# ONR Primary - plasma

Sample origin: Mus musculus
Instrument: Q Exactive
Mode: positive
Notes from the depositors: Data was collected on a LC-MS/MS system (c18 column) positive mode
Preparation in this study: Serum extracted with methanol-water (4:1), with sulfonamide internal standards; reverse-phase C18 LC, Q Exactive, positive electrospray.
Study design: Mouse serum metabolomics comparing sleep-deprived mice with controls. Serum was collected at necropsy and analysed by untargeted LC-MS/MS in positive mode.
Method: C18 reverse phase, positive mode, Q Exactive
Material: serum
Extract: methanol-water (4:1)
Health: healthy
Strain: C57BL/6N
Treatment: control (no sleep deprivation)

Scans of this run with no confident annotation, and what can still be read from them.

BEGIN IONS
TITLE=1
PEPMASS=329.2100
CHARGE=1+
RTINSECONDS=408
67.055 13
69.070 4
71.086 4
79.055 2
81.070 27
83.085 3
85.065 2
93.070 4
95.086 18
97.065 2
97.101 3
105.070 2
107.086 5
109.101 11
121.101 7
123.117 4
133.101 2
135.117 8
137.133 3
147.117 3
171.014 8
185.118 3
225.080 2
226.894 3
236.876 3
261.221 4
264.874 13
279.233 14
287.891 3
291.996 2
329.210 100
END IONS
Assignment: Tentative composition C19H30NaO3+. Estimated probability 0.59.
Peak formulas, by exact mass: m/z 67.055 C5H7+ | m/z 69.070 C5H9+ | m/z 71.086 C5H11+ | m/z 79.055 C6H7+ | m/z 81.070 C6H9+ | m/z 83.085 C6H11+ | m/z 85.065 C5H9O+ | m/z 93.070 C7H9+ | m/z 95.086 C7H11+ | m/z 97.065 C6H9O+ | m/z 97.101 C7H13+ | m/z 105.070 C8H9+ | m/z 107.086 C8H11+ | m/z 109.101 C8H13+ | m/z 121.101 C9H13+ | m/z 123.117 C9H15+ | m/z 133.101 C10H13+ | m/z 135.117 C10H15+ | m/z 137.133 C10H17+ | m/z 147.117 C11H15+ | m/z 185.118 C10H17O3+ | m/z 261.221 C18H29O+ (loss of CHNaO2) | m/z 329.210 C19H30NaO3+ precursor

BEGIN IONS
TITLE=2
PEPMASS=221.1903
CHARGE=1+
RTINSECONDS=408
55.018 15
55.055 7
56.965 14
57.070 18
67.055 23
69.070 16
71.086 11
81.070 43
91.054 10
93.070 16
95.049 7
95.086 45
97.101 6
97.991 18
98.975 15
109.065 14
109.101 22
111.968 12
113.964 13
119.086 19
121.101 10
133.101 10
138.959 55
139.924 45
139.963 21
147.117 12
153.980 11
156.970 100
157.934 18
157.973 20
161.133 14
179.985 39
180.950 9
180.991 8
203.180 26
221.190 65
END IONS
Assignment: C15H25O+; most likely C15H24O as [M+H]+. No structure assigned.

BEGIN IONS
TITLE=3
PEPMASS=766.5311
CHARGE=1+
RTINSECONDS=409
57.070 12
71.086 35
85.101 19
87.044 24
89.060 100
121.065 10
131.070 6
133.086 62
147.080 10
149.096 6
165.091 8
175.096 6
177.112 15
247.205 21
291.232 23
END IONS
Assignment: [M+NH4]+ of C39H72O13; a weak lead is CCCCCCCCCc1ccc(OCCOCCOCCOCCOCCOCCOCCOCCOCCOCCOCCOCCO)cc1 or something close to it. Estimated probability 0.53.
Peak formulas, by exact mass: m/z 57.070 C4H9+ | m/z 71.086 C5H11+ | m/z 85.101 C6H13+ | m/z 87.044 C4H7O2+ | m/z 89.060 C4H9O2+ | m/z 121.065 C8H9O+ | m/z 131.070 C6H11O3+ | m/z 133.086 C6H13O3+ | m/z 147.080 C10H11O+ | m/z 149.096 C10H13O+ | m/z 165.091 C10H13O2+ | m/z 175.096 C8H15O4+ | m/z 177.112 C8H17O4+ | m/z 247.205 C17H27O+ | m/z 291.232 C19H31O2+
Candidates for C39H72O13 [M+NH4]+, with the chance of each: 0.34 CCCCCCCCCc1ccc(OCCOCCOCCOCCOCCOCCOCCOCCOCCOCCOCCOCCO)cc1 | 0.10 CCCCCCC(C)(C)c1ccc(OCCOCCOCCOCCOCCOCCOCCOCCOCCOCCOCCOCCO)cc1 | 0.06 CCC(C)CCC(CC)c1ccc(OCCOCCOCCOCCOCCOCCOCCOCCOCCOCCOCCOCCO)cc1 | 0.03 CCCCC(CCCC)c1ccc(OCCOCCOCCOCCOCCOCCOCCOCCOCCOCCOCCOCCO)cc1 | 0.47 not listed

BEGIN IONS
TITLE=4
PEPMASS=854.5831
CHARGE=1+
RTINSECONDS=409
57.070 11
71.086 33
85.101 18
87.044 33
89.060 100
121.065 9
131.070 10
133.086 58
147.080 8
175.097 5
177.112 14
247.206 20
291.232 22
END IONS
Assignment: [M+NH4]+ of C43H80O15; a weak lead is CCCCCCCCCc1ccc(OCCOCCOCCOCCOCCOCCOCCOCCOCCOCCOCCOCCOCCOCCO)cc1 or something close to it. Likely class: Phenol ethers. Estimated probability 0.52.
Peak formulas, by exact mass: m/z 57.070 C4H9+ | m/z 71.086 C5H11+ | m/z 85.101 C6H13+ | m/z 87.044 C4H7O2+ | m/z 89.060 C4H9O2+ | m/z 121.065 C8H9O+ | m/z 131.070 C6H11O3+ | m/z 133.086 C6H13O3+ | m/z 147.080 C10H11O+ | m/z 175.097 C8H15O4+ | m/z 177.112 C8H17O4+ | m/z 247.206 C17H27O+ | m/z 291.232 C19H31O2+
Candidates for C43H80O15 [M+NH4]+, with the chance of each: 0.33 CCCCCCCCCc1ccc(OCCOCCOCCOCCOCCOCCOCCOCCOCCOCCOCCOCCOCCOCCO)cc1 | 0.06 CCC(C)CCC(CC)c1ccc(OCCOCCOCCOCCOCCOCCOCCOCCOCCOCCOCCOCCOCCOCCO)cc1 | 0.04 CCCCCCC(C)(C)c1ccc(OCCOCCOCCOCCOCCOCCOCCOCCOCCOCCOCCOCCOCCOCCO)cc1 | 0.57 not listed

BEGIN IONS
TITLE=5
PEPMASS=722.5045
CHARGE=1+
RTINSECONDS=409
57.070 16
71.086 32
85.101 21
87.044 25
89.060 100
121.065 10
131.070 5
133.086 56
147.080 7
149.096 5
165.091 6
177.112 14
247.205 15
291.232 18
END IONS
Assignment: [M+NH4]+ of C37H68O12; a weak lead is CCCCCCCCCc1ccc(OCCOCCOCCOCCOCCOCCOCCOCCOCCOCCOCCO)cc1 or something close to it. Likely class: Phenol ethers. Estimated probability 0.53.
Peak formulas, by exact mass: m/z 57.070 C4H9+ | m/z 71.086 C5H11+ | m/z 85.101 C6H13+ | m/z 87.044 C4H7O2+ | m/z 89.060 C4H9O2+ | m/z 121.065 C8H9O+ | m/z 131.070 C6H11O3+ | m/z 133.086 C6H13O3+ | m/z 147.080 C10H11O+ | m/z 149.096 C10H13O+ | m/z 165.091 C10H13O2+ | m/z 177.112 C8H17O4+ | m/z 247.205 C17H27O+ | m/z 291.232 C19H31O2+
Candidates for C37H68O12 [M+NH4]+, with the chance of each: 0.37 CCCCCCCCCc1ccc(OCCOCCOCCOCCOCCOCCOCCOCCOCCOCCOCCO)cc1 | 0.11 CCCCCCC(C)(C)c1ccc(OCCOCCOCCOCCOCCOCCOCCOCCOCCOCCOCCO)cc1 | 0.06 CCC(C)CCC(CC)c1ccc(OCCOCCOCCOCCOCCOCCOCCOCCOCCOCCOCCO)cc1 | 0.46 not listed

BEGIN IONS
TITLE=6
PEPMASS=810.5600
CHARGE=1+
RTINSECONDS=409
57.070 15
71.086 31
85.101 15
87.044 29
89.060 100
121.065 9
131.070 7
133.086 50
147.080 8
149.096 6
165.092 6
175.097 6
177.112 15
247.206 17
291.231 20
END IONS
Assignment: [M+NH4]+ of C41H76O14; a weak lead is CCCCCCCCCc1ccc(OCCOCCOCCOCCOCCOCCOCCOCCOCCOCCOCCOCCOCCO)cc1 or something close to it. Estimated probability 0.52.
Peak formulas, by exact mass: m/z 57.070 C4H9+ | m/z 71.086 C5H11+ | m/z 85.101 C6H13+ | m/z 87.044 C4H7O2+ | m/z 89.060 C4H9O2+ | m/z 121.065 C8H9O+ | m/z 131.070 C6H11O3+ | m/z 133.086 C6H13O3+ | m/z 147.080 C10H11O+ | m/z 149.096 C10H13O+ | m/z 165.092 C10H13O2+ | m/z 175.097 C8H15O4+ | m/z 177.112 C8H17O4+ | m/z 247.206 C17H27O+ | m/z 291.231 C19H31O2+
Candidates for C41H76O14 [M+NH4]+, with the chance of each: 0.23 CCCCCCCCCc1ccc(OCCOCCOCCOCCOCCOCCOCCOCCOCCOCCOCCOCCOCCO)cc1 | 0.05 CCCCCCC(C)(C)c1ccc(OCCOCCOCCOCCOCCOCCOCCOCCOCCOCCOCCOCCOCCO)cc1 | 0.05 CCC(C)CCC(CC)c1ccc(OCCOCCOCCOCCOCCOCCOCCOCCOCCOCCOCCOCCOCCO)cc1 | 0.03 CCCCCC(C)(CC)c1ccc(OCCOCCOCCOCCOCCOCCOCCOCCOCCOCCOCCOCCOCCO)cc1 | 0.64 not listed

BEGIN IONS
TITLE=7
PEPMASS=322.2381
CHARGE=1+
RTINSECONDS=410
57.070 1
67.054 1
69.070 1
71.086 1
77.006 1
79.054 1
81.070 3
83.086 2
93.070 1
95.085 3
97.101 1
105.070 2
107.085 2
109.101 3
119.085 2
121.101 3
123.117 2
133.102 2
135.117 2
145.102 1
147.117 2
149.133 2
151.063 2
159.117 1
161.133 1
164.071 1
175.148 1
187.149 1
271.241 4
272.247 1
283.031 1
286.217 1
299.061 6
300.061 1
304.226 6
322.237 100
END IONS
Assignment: Tentative composition C19H32NO3+. Estimated probability 0.84.
Peak formulas, by exact mass: m/z 57.070 C4H9+ | m/z 67.054 C5H7+ | m/z 69.070 C5H9+ | m/z 71.086 C5H11+ | m/z 79.054 C6H7+ | m/z 81.070 C6H9+ | m/z 83.086 C6H11+ | m/z 93.070 C7H9+ | m/z 95.085 C7H11+ | m/z 97.101 C7H13+ | m/z 105.070 C8H9+ | m/z 107.085 C8H11+ | m/z 109.101 C8H13+ | m/z 119.085 C9H11+ | m/z 121.101 C9H13+ | m/z 123.117 C9H15+ | m/z 133.102 C10H13+ | m/z 135.117 C10H15+ | m/z 145.102 C11H13+ | m/z 147.117 C11H15+ | m/z 149.133 C11H17+ | m/z 151.063 C8H9NO2+• | m/z 159.117 C12H15+ | m/z 161.133 C12H17+ | m/z 164.071 C9H10NO2+ | m/z 175.148 C13H19+ | m/z 187.149 C14H19+ | m/z 286.217 C19H28NO+ (loss of 2 H2O) | m/z 304.226 C19H30NO2+ (loss of H2O) | m/z 322.237 C19H32NO3+ precursor

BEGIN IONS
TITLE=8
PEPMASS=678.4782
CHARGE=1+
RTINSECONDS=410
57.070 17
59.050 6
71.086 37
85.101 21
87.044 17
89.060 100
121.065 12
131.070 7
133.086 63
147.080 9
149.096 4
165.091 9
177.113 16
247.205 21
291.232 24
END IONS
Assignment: [M+NH4]+ of C35H64O11; a weak lead is CC(C)CCCCCCc1ccc(OCCOCCOCCOCCOCCOCCOCCOCCOCCOCCO)cc1 or something close to it. Likely class: Phenol ethers. Estimated probability 0.52.
Peak formulas, by exact mass: m/z 57.070 C4H9+ | m/z 59.050 C3H7O+ | m/z 71.086 C5H11+ | m/z 85.101 C6H13+ | m/z 87.044 C4H7O2+ | m/z 89.060 C4H9O2+ | m/z 121.065 C8H9O+ | m/z 131.070 C6H11O3+ | m/z 133.086 C6H13O3+ | m/z 147.080 C10H11O+ | m/z 149.096 C10H13O+ | m/z 165.091 C10H13O2+ | m/z 177.113 C8H17O4+ | m/z 247.205 C17H27O+ | m/z 291.232 C19H31O2+
Candidates for C35H64O11 [M+NH4]+, with the chance of each: 0.29 CCCCCCCCCc1ccc(OCCOCCOCCOCCOCCOCCOCCOCCOCCOCCO)cc1 | 0.14 CCCCCCC(C)(C)c1ccc(OCCOCCOCCOCCOCCOCCOCCOCCOCCOCCO)cc1 | 0.06 CC(C)C(C)CC(C)(C)c1ccc(OCCOCCOCCOCCOCCOCCOCCOCCOCCOCCO)cc1 | 0.03 CC(C)CCCCCCc1ccc(OCCOCCOCCOCCOCCOCCOCCOCCOCCOCCO)cc1 | 0.48 not listed

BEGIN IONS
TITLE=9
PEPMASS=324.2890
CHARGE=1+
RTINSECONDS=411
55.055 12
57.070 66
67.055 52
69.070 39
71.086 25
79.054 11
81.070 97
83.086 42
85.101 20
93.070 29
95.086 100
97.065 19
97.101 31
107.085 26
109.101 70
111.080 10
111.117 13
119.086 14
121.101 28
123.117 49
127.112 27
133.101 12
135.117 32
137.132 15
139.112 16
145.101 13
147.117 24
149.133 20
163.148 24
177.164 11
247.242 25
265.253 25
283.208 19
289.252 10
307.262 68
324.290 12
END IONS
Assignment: C20H38NO2+; most likely C20H34O2 as [M+NH4]+. No structure assigned. Estimated probability 0.84.
Peak formulas, by exact mass: m/z 55.055 C4H7+ | m/z 57.070 C4H9+ | m/z 67.055 C5H7+ | m/z 69.070 C5H9+ | m/z 71.086 C5H11+ | m/z 79.054 C6H7+ | m/z 81.070 C6H9+ | m/z 83.086 C6H11+ | m/z 85.101 C6H13+ | m/z 93.070 C7H9+ | m/z 95.086 C7H11+ | m/z 97.065 C6H9O+ | m/z 97.101 C7H13+ | m/z 107.085 C8H11+ | m/z 109.101 C8H13+ | m/z 111.080 C7H11O+ | m/z 111.117 C8H15+ | m/z 119.086 C9H11+ | m/z 121.101 C9H13+ | m/z 123.117 C9H15+ | m/z 127.112 C8H15O+ | m/z 133.101 C10H13+ | m/z 135.117 C10H15+ | m/z 137.132 C10H17+ | m/z 139.112 C9H15O+ | m/z 145.101 C11H13+ | m/z 147.117 C11H15+ | m/z 149.133 C11H17+ | m/z 163.148 C12H19+ | m/z 177.164 C13H21+ | m/z 247.242 C18H31+ (loss of C2H7NO2) | m/z 265.253 C18H33O+ (loss of C2H5NO) | m/z 289.252 C20H33O+ (loss of H2O + NH3) | m/z 307.262 C20H35O2+ (loss of NH3) | m/z 324.290 C20H38NO2+ precursor

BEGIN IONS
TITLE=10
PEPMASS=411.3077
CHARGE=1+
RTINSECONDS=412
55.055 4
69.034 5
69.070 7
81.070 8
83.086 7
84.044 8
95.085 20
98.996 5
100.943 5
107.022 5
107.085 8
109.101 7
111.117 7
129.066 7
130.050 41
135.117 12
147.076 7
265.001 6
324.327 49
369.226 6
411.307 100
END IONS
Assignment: By mass alone: 147.076 C5H11N2O3+, 135.117 C10H15+, 130.050 C5H8NO3+, 129.066 C5H9N2O2+, 111.117 C8H15+, 109.101 C8H13+, 107.085 C8H11+, 95.085 C7H11+, 84.044 C4H6NO+, 83.086 C6H11+, 81.070 C6H9+, 69.070 C5H9+, 69.034 C4H5O+, 55.055 C4H7+.

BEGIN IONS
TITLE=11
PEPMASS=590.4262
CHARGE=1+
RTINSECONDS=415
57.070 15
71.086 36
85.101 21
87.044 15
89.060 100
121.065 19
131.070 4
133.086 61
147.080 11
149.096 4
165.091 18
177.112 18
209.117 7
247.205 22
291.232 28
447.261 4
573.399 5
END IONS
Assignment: [M+NH4]+ of C31H56O9; a weak lead is CCCCCCCCCc1ccc(OCCOCCOCCOCCOCCOCCOCCOCCO)cc1 or something close to it. Likely class: Phenol ethers. Estimated probability 0.52.
Peak formulas, by exact mass: m/z 57.070 C4H9+ | m/z 71.086 C5H11+ | m/z 85.101 C6H13+ | m/z 87.044 C4H7O2+ | m/z 121.065 C8H9O+ | m/z 131.070 C6H11O3+ | m/z 147.080 C10H11O+ | m/z 149.096 C10H13O+ | m/z 165.091 C10H13O2+ | m/z 209.117 C12H17O3+ | m/z 247.205 C17H27O+ | m/z 291.232 C19H31O2+ | m/z 573.399 C31H57O9+ (loss of NH3)
Candidates for C31H56O9 [M+NH4]+, with the chance of each: 0.30 CCCCCCCCCc1ccc(OCCOCCOCCOCCOCCOCCOCCOCCO)cc1 | 0.20 CCCCCCC(C)(C)c1ccc(OCCOCCOCCOCCOCCOCCOCCOCCO)cc1 | 0.50 not listed

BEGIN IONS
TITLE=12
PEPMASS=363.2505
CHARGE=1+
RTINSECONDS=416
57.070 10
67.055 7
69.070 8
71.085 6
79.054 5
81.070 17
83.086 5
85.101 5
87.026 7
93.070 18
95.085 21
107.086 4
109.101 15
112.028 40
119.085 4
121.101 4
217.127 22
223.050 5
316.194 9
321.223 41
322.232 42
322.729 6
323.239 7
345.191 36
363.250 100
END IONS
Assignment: Tentative composition C20H36NaO4+. This ion alone may not settle the call.

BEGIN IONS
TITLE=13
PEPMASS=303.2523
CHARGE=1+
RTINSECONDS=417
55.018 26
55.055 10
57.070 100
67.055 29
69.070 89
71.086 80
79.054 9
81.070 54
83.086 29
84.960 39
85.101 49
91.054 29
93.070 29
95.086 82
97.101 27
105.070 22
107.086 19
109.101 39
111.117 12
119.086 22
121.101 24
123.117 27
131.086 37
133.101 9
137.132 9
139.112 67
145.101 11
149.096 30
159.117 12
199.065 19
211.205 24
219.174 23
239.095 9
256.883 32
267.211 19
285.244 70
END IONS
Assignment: C17H35O4+; most likely C17H34O4 as [M+H]+. No structure assigned. Likely class: Glycerolipids. Estimated probability 0.98.
Peak formulas, by exact mass: m/z 55.018 C3H3O+ | m/z 55.055 C4H7+ | m/z 57.070 C4H9+ | m/z 67.055 C5H7+ | m/z 69.070 C5H9+ | m/z 71.086 C5H11+ | m/z 79.054 C6H7+ | m/z 81.070 C6H9+ | m/z 83.086 C6H11+ | m/z 85.101 C6H13+ | m/z 91.054 C7H7+ | m/z 93.070 C7H9+ | m/z 95.086 C7H11+ | m/z 97.101 C7H13+ | m/z 105.070 C8H9+ | m/z 107.086 C8H11+ | m/z 109.101 C8H13+ | m/z 111.117 C8H15+ | m/z 119.086 C9H11+ | m/z 121.101 C9H13+ | m/z 123.117 C9H15+ | m/z 131.086 C10H11+ | m/z 133.101 C10H13+ | m/z 137.132 C10H17+ | m/z 139.112 C9H15O+ | m/z 145.101 C11H13+ | m/z 149.096 C10H13O+ | m/z 159.117 C12H15+ | m/z 211.205 C14H27O+ (loss of C3H8O3) | m/z 219.174 C15H23O+ (loss of C2H12O3)

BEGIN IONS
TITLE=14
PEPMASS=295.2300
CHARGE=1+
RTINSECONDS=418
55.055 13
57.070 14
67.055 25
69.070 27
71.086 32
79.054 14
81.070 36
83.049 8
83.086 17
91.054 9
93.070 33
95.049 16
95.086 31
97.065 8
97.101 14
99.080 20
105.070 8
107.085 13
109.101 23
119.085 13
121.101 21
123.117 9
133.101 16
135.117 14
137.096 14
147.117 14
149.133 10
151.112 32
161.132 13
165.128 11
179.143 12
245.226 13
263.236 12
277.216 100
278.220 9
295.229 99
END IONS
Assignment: By mass alone: 95.086 C7H11+, 95.049 C6H7O+, 93.070 C7H9+, 91.054 C7H7+, 83.086 C6H11+, 83.049 C5H7O+, 81.070 C6H9+, 79.054 C6H7+, 71.086 C5H11+, 69.070 C5H9+, 67.055 C5H7+, 57.070 C4H9+, 55.055 C4H7+.

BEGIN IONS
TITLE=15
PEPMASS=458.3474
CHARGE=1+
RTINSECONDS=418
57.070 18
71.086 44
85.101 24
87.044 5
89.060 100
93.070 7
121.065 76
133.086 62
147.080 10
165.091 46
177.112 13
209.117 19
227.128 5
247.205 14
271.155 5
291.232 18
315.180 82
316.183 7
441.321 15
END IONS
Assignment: [M+NH4]+ of C25H44O6; a weak lead is CCCCCCCCCc1ccc(OCCOCCOCCOCCOCCO)cc1 or something close to it. Likely class: Benzene and substituted derivatives. Estimated probability 0.51.
Peak formulas, by exact mass: m/z 57.070 C4H9+ | m/z 71.086 C5H11+ | m/z 85.101 C6H13+ | m/z 87.044 C4H7O2+ | m/z 93.070 C7H9+ | m/z 121.065 C8H9O+ | m/z 147.080 C10H11O+ | m/z 165.091 C10H13O2+ | m/z 209.117 C12H17O3+ | m/z 227.128 C12H19O4+ | m/z 247.205 C17H27O+ | m/z 271.155 C14H23O5+ | m/z 315.180 C16H27O6+ | m/z 441.321 C25H45O6+ (loss of NH3)
Candidates for C25H44O6 [M+NH4]+, with the chance of each: 0.28 CCCCCCC(C)(C)c1ccc(OCCOCCOCCOCCOCCO)cc1 | 0.14 CCCCCCCCCc1ccc(OCCOCCOCCOCCOCCO)cc1 | 0.58 not listed

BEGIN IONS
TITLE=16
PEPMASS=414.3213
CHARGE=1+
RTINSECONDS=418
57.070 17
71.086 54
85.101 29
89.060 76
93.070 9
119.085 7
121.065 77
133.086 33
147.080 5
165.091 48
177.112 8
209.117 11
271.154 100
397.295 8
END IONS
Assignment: C23H44NO5+; most likely C23H40O5 as [M+NH4]+. No structure assigned. Estimated probability 0.98.
Peak formulas, by exact mass: m/z 57.070 C4H9+ | m/z 71.086 C5H11+ | m/z 85.101 C6H13+ | m/z 93.070 C7H9+ | m/z 119.085 C9H11+ | m/z 121.065 C8H9O+ | m/z 147.080 C10H11O+ | m/z 165.091 C10H13O2+ | m/z 209.117 C12H17O3+ | m/z 271.154 C14H23O5+ | m/z 397.295 C23H41O5+ (loss of NH3)
Candidates for C23H40O5 [M+NH4]+, with the chance of each: 0.30 CCCCCCC(C)(C)c1ccc(OCCOCCOCCOCCO)cc1 | 0.70 not listed
